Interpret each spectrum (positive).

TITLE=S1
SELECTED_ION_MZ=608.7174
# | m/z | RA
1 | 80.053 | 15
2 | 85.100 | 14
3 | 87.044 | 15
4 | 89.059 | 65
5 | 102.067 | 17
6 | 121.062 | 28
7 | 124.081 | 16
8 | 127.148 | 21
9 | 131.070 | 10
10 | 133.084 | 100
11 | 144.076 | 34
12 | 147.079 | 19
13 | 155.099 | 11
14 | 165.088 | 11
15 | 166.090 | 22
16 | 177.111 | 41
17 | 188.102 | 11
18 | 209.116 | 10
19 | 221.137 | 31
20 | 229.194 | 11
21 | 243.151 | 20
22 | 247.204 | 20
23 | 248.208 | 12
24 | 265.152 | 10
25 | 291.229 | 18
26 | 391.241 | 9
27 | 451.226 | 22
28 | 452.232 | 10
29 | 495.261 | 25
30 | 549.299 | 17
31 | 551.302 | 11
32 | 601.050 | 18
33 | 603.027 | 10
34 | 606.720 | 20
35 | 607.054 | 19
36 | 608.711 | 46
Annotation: By mass alone: 127.148 C9H19+, 89.059 C4H9O2+, 87.044 C4H7O2+, 85.100 C6H13+. Often a marker: 89.059 (polyethylene glycol unit); isomers are possible. tR 6.1 min.

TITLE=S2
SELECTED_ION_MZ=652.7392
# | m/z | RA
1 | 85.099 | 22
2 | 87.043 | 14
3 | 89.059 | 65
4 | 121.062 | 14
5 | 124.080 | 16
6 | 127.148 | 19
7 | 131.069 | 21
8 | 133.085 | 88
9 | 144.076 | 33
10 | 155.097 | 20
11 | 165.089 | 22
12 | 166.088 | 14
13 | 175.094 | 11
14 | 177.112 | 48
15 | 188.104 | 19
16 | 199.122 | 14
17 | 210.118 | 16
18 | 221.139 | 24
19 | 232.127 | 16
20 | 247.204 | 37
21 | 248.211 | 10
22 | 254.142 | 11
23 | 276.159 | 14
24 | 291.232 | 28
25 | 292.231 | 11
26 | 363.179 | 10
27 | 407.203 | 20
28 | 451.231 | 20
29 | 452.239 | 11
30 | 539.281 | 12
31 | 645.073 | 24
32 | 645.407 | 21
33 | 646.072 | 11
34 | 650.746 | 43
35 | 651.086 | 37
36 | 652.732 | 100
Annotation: By mass alone: 127.148 C9H19+, 89.059 C4H9O2+, 87.043 C4H7O2+. Often a marker: 89.059 (polyethylene glycol unit); isomers are possible. tR 6.1 min.

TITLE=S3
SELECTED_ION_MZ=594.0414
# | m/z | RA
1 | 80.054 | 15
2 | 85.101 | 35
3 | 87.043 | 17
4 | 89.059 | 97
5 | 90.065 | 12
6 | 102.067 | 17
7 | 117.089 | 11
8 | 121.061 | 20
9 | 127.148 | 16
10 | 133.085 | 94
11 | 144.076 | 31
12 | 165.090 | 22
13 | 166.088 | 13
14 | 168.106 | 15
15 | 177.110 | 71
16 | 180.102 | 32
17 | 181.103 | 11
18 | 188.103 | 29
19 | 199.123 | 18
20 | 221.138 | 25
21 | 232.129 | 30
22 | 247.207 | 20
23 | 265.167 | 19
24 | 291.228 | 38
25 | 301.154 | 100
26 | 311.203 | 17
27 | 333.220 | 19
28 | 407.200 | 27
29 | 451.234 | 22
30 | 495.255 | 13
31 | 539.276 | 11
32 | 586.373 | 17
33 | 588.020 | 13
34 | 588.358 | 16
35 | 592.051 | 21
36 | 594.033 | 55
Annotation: By mass alone: 127.148 C9H19+, 89.059 C4H9O2+, 87.043 C4H7O2+, 85.101 C6H13+. Often a marker: 89.059 (polyethylene glycol unit); isomers are possible. tR 6.1 min.

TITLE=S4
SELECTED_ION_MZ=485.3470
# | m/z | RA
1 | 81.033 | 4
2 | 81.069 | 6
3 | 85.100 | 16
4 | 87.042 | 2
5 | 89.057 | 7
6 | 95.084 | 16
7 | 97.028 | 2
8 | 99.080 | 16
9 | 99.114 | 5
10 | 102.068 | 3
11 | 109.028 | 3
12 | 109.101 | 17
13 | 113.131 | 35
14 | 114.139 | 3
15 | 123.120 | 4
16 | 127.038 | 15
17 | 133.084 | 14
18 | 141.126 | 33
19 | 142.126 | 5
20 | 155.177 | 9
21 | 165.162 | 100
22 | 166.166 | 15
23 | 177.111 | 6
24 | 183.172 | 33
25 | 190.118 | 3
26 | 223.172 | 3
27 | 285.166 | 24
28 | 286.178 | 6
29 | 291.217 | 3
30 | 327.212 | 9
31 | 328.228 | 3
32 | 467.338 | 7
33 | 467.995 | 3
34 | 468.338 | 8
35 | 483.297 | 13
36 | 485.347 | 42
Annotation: Ranked ion formulas (unconfirmed): C27H49O7+, score 0.84. If right, neutral C27H48O7, [M+H]+. If C27H49O7+: assigned ions: 327.212 C18H31O5+, 285.166 C15H25O5+, 183.172 C12H23O+, 165.162 C12H21+, 155.177 C11H23+, 141.126 C9H17O+, 127.038 C6H7O3+, 113.131 C8H17+, 109.101 C8H13+, 99.080 C6H11O+, 95.084 C7H11+, 85.100 C6H13+, 81.069 C6H9+. tR 6.1 min.

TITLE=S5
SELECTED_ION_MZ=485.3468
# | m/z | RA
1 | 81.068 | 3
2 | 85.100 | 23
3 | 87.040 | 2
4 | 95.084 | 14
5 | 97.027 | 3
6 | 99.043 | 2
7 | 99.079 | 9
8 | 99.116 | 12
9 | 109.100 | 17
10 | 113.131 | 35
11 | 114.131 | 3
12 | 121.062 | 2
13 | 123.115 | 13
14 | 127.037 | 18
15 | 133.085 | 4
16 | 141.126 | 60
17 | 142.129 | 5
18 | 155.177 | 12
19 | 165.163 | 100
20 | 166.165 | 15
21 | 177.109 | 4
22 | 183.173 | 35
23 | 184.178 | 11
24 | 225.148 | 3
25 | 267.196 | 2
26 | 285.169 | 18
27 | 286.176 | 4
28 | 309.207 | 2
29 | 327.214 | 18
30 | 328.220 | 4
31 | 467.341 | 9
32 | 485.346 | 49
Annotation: Ranked ion formulas (unconfirmed): C27H49O7+, score 0.50. If right, neutral C27H48O7, [M+H]+. If C27H49O7+: fragments: 327.214 C18H31O5+, 285.169 C15H25O5+, 183.173 C12H23O+, 165.163 C12H21+, 155.177 C11H23+, 141.126 C9H17O+, 127.037 C6H7O3+, 123.115 C9H15+, 113.131 C8H17+, 109.100 C8H13+, 99.116 C7H15+, 99.079 C6H11O+, 95.084 C7H11+, 85.100 C6H13+. tR 6.2 min.

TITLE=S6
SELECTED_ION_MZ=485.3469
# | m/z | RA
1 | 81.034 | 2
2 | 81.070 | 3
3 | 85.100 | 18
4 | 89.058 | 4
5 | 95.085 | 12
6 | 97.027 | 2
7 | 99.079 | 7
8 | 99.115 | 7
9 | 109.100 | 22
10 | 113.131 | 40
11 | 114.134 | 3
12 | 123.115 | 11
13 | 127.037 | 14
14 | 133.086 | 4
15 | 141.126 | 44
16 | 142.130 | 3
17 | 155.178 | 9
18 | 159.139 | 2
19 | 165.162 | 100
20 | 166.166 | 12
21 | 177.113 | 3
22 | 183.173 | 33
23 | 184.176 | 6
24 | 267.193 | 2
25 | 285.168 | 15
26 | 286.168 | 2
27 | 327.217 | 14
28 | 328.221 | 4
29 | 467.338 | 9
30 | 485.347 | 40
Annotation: Ranked ion formulas (unconfirmed): C27H49O7+, score 0.87. If right, neutral C27H48O7, [M+H]+. If C27H49O7+: fragments: 327.217 C18H31O5+, 285.168 C15H25O5+, 183.173 C12H23O+, 165.162 C12H21+, 155.178 C11H23+, 141.126 C9H17O+, 127.037 C6H7O3+, 123.115 C9H15+, 113.131 C8H17+, 109.100 C8H13+, 99.115 C7H15+, 99.079 C6H11O+, 95.085 C7H11+, 85.100 C6H13+. tR 6.2 min.

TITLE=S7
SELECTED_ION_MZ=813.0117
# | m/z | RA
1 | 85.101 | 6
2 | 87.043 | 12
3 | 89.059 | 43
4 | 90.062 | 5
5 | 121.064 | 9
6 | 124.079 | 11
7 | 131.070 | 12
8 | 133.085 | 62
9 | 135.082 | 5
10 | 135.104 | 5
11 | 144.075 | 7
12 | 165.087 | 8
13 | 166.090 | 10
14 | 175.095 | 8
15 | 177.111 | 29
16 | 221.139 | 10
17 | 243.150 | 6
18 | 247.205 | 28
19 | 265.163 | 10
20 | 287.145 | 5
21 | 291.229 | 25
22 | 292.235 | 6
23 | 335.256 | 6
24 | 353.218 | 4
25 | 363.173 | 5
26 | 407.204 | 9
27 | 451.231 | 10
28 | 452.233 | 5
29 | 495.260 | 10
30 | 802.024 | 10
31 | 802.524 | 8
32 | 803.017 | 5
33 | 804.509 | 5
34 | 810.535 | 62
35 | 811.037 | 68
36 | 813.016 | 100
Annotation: By mass alone: 89.059 C4H9O2+, 87.043 C4H7O2+, 85.101 C6H13+. Often a marker: 89.059 (polyethylene glycol unit); isomers are possible. tR 6.2 min.

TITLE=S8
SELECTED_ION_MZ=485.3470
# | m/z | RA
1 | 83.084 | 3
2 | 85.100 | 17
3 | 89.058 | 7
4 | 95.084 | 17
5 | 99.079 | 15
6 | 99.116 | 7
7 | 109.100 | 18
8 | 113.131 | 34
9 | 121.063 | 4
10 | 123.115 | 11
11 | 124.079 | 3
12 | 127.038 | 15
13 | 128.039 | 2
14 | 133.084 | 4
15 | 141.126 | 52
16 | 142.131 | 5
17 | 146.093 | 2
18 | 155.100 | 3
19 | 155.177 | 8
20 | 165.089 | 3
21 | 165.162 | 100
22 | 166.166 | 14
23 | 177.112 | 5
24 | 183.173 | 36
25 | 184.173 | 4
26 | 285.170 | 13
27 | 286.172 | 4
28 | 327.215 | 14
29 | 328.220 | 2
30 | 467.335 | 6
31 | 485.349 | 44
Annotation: Ranked ion formulas (unconfirmed): C27H49O7+, score 0.85. If right, neutral C27H48O7, [M+H]+. If C27H49O7+: fragments: 467.335 C27H47O6+, 327.215 C18H31O5+, 183.173 C12H23O+, 165.162 C12H21+, 155.177 C11H23+, 141.126 C9H17O+, 127.038 C6H7O3+, 123.115 C9H15+, 121.063 C8H9O+, 113.131 C8H17+, 109.100 C8H13+, 99.116 C7H15+, 99.079 C6H11O+, 95.084 C7H11+, 85.100 C6H13+. tR 6.2 min.

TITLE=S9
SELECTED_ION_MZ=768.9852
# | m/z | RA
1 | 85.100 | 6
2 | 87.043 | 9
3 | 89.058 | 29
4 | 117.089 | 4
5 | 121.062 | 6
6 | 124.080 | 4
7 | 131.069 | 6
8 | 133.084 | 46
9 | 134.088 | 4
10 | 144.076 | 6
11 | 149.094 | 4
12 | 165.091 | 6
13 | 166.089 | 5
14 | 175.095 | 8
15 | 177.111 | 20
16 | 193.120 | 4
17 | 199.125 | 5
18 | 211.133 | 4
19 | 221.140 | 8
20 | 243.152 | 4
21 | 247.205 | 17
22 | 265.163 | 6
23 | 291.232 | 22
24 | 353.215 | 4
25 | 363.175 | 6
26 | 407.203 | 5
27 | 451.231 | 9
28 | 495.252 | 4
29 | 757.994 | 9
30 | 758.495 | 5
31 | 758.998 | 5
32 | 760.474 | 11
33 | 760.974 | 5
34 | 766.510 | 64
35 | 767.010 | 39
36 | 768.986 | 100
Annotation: By mass alone: 89.058 C4H9O2+, 87.043 C4H7O2+, 85.100 C6H13+. Often a marker: 89.058 (polyethylene glycol unit); isomers are possible. tR 6.2 min.

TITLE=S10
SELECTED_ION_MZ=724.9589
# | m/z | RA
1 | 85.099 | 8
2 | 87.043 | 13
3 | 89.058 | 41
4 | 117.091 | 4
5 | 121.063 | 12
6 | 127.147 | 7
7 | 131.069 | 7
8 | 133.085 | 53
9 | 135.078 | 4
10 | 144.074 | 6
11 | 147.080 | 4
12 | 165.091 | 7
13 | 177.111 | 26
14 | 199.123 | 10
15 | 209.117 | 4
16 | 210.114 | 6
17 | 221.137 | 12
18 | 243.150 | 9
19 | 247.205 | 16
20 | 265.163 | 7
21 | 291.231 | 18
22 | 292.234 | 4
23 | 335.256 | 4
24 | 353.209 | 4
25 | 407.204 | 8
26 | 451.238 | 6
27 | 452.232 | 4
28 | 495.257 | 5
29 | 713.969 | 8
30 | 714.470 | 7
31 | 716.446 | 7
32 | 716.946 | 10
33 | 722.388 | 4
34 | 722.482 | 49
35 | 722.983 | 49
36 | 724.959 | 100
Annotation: By mass alone: 165.091 C10H13O2+, 127.147 C9H19+, 117.091 C6H13O2+, 89.058 C4H9O2+, 87.043 C4H7O2+, 85.099 C6H13+. Often a marker: 89.058 (polyethylene glycol unit); isomers are possible. tR 6.2 min.

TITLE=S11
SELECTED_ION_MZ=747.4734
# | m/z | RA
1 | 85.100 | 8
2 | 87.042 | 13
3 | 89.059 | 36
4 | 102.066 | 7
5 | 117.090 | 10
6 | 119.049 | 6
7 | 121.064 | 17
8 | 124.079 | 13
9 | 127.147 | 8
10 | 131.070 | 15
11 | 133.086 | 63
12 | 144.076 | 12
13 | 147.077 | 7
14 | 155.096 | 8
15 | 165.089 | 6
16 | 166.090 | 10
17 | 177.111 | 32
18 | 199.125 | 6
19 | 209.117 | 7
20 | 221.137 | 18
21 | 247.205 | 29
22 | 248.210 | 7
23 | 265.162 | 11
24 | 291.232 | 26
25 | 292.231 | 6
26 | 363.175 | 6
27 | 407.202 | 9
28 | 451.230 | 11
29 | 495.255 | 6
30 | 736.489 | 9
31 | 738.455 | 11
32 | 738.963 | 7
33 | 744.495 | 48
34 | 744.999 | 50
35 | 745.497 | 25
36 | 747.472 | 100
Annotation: By mass alone: 133.086 C6H13O3+, 127.147 C9H19+, 89.059 C4H9O2+, 87.042 C4H7O2+, 85.100 C6H13+. Often a marker: 133.086 (polyethylene glycol unit), 89.059 (polyethylene glycol unit); isomers are possible. tR 6.2 min.

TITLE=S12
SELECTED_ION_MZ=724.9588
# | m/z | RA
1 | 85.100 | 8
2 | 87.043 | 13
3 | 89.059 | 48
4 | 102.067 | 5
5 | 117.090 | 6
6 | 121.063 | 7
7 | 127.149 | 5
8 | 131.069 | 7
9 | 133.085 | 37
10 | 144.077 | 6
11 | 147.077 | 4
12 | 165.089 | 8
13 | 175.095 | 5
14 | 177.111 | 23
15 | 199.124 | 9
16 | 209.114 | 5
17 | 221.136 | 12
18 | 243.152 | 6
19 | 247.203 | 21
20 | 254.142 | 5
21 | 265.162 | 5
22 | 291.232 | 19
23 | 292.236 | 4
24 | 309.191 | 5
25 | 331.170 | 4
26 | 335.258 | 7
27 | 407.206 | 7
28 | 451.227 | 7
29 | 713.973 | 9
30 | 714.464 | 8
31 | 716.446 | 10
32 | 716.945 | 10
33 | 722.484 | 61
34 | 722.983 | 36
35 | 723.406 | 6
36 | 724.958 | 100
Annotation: By mass alone: 89.059 C4H9O2+, 87.043 C4H7O2+, 85.100 C6H13+. Often a marker: 89.059 (polyethylene glycol unit); isomers are possible. tR 6.2 min.

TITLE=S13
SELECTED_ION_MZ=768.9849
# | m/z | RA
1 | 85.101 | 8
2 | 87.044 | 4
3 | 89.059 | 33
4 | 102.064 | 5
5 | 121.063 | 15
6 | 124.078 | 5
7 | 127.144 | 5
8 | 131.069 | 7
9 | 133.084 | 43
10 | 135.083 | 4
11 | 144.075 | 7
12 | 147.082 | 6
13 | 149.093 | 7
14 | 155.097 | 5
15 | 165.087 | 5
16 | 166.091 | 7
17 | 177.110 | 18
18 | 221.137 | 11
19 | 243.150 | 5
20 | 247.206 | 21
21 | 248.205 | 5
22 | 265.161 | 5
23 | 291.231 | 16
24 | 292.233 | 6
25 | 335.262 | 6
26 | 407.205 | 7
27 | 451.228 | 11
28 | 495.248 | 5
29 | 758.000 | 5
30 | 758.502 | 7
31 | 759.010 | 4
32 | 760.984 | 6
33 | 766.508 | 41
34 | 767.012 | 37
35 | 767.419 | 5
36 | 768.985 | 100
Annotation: By mass alone: 102.064 C3H8N3O+, 89.059 C4H9O2+, 87.044 C4H7O2+, 85.101 C6H13+. Often a marker: 89.059 (polyethylene glycol unit); isomers are possible. tR 6.2 min.

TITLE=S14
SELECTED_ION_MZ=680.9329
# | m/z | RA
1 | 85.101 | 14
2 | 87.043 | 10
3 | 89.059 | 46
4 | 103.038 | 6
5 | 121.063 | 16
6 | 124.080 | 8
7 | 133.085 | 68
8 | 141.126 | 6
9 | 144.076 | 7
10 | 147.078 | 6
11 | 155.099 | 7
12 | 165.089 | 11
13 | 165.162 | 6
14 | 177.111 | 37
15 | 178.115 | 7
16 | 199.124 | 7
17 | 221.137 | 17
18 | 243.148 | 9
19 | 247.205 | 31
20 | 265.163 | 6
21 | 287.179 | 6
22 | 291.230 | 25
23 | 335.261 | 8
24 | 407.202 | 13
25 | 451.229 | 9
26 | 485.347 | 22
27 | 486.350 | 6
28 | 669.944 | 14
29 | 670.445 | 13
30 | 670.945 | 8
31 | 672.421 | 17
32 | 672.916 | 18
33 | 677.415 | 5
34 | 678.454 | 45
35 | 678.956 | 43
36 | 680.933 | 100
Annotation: By mass alone: 165.162 C12H21+, 103.038 C4H7O3+, 89.059 C4H9O2+, 87.043 C4H7O2+, 85.101 C6H13+. Often a marker: 89.059 (polyethylene glycol unit); isomers are possible. tR 6.2 min.

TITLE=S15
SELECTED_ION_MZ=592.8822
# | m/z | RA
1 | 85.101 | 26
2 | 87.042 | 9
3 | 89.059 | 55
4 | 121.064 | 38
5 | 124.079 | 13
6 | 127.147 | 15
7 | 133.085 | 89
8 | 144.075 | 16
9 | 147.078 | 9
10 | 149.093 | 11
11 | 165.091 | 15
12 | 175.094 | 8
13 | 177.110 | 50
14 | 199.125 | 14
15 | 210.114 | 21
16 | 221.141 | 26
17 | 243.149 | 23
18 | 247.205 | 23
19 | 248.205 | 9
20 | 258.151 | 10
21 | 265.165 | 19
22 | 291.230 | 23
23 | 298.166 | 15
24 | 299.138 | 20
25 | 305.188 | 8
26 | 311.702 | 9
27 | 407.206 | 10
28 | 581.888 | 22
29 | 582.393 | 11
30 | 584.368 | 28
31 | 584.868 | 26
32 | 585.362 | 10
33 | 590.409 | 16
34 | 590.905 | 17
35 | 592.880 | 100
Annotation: By mass alone: 144.075 C5H10N3O2+, 127.147 C9H19+, 89.059 C4H9O2+, 87.042 C4H7O2+, 85.101 C6H13+. Often a marker: 89.059 (polyethylene glycol unit); isomers are possible. tR 6.2 min.

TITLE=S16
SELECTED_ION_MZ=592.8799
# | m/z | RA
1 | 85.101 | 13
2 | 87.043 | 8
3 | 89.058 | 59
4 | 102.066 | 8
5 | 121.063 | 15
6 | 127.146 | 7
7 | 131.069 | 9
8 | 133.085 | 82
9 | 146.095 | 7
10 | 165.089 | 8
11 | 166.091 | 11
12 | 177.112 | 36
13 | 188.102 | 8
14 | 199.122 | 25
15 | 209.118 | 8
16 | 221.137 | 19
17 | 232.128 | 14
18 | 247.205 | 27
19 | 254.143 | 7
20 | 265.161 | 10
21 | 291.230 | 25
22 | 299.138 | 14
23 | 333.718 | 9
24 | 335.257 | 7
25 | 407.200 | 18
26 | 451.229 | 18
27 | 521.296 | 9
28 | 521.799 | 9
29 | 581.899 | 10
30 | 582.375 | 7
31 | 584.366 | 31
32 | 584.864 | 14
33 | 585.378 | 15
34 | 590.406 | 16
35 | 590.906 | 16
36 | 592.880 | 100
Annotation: By mass alone: 127.146 C9H19+, 89.058 C4H9O2+, 87.043 C4H7O2+, 85.101 C6H13+. Often a marker: 89.058 (polyethylene glycol unit); isomers are possible. tR 6.3 min.

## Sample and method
Organism: Homo sapiens
Mass spectrometer: maXis impact HD
Preparation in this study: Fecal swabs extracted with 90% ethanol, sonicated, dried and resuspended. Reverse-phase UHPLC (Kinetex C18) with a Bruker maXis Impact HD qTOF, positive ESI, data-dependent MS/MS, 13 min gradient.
Material: stool (fecal swab)
Method: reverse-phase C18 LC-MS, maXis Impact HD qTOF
Extract: 90% ethanol-water
Study: American Gut Phase 1 - Metabolomics
Repository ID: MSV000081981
